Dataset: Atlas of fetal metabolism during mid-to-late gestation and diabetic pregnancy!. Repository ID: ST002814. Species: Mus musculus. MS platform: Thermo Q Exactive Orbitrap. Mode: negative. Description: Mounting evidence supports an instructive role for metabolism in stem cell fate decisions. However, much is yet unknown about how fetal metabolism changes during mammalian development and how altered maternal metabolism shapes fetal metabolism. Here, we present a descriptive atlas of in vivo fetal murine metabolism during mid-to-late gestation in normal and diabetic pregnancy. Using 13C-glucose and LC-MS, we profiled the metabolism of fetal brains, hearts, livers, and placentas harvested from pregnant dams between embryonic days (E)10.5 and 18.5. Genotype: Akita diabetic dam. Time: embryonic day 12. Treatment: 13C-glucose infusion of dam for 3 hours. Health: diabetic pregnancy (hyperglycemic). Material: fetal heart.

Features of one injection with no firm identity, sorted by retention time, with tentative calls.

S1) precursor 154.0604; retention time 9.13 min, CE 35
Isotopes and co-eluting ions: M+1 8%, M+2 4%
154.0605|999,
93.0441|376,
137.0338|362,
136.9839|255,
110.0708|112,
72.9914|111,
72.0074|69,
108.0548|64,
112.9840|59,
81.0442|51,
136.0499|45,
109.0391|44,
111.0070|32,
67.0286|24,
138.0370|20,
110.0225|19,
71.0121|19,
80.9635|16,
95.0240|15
Neutral losses: NH3 to 137.0338, H2O to 136.0499, CO2 to 110.0708, CH2O2 to 108.0548. No confident formula. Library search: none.

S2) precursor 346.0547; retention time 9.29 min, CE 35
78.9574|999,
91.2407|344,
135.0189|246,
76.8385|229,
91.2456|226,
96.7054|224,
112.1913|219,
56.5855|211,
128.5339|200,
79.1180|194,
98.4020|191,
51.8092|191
Ion formula C10H13N5O7P-; adduct and structure open. This scan alone may not settle the call. Some main peaks are unassigned, so the spectrum may be mixed.

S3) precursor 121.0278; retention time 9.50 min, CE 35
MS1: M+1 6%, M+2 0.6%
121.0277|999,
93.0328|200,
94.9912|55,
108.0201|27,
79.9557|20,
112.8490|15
Neutral losses: CO to 93.0328. Fragments with one fitting formula: 108.0201 C4H2N3O-. No confident formula. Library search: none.

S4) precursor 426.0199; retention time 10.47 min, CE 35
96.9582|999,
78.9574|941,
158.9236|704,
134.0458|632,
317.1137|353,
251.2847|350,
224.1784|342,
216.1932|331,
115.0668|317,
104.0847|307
Ion formula C10H14N5O10P2-; adduct and structure open. Some main peaks are unassigned, so the spectrum may be mixed.

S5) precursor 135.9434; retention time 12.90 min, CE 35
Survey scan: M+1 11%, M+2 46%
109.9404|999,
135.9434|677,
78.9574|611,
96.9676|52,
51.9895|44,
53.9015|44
Likely inorganic or metal-containing ion. (p = 0.80)

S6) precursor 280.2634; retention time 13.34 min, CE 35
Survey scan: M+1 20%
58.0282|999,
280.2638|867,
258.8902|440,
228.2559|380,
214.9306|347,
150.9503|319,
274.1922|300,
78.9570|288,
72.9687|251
Best ion formula, uncertain: C18H34NO-. This scan alone may not settle the call. Some main peaks are unassigned, so the spectrum may be mixed.

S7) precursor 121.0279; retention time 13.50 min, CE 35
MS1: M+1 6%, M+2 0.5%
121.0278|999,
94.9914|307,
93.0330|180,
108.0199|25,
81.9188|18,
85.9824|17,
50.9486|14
Neutral losses: CO to 93.0330. Fragments with one fitting formula: 108.0199 C4H2N3O-. No confident formula. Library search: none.

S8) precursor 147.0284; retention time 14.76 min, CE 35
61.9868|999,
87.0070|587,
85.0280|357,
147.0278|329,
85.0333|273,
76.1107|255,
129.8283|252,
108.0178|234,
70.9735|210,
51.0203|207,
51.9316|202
Ion formula C5H7O5-; adduct and structure open. This scan alone may not settle the call. Some main peaks are unassigned, so the spectrum may be mixed. The spectrum may be mixed.

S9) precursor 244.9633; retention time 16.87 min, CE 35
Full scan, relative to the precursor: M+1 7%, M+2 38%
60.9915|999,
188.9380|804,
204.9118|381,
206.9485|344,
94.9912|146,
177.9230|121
Likely inorganic or metal-containing ion. (p = 0.80)

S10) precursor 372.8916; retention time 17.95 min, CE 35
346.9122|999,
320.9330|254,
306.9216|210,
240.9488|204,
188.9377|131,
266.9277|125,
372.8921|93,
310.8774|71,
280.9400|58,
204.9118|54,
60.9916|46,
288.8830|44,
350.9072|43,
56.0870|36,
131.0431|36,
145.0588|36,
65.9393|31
Likely inorganic or metal-containing ion. (p = 0.80)

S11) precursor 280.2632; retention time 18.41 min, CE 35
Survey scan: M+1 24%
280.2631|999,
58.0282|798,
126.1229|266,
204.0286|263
Best ion formula, uncertain: C18H34NO-.

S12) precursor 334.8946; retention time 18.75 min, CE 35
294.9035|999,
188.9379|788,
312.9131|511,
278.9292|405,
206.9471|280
Likely inorganic or metal-containing ion. (p = 0.80)

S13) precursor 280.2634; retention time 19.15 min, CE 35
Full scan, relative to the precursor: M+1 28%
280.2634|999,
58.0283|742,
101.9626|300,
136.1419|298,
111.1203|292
Best ion formula, uncertain: C18H34NO-.

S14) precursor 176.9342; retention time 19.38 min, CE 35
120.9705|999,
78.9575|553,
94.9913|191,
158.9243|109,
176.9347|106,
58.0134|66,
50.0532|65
Likely inorganic or metal-containing ion. (p = 0.80) The spectrum may be mixed.

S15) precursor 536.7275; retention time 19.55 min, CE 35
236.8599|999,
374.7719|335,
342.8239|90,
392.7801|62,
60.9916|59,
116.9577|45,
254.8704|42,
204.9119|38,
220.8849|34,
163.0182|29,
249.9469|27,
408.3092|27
Likely inorganic or metal-containing ion. (p = 0.80)

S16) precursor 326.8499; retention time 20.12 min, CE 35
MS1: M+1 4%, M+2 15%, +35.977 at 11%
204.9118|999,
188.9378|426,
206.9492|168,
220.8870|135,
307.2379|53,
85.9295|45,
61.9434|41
Likely inorganic or metal-containing ion. (p = 0.80)
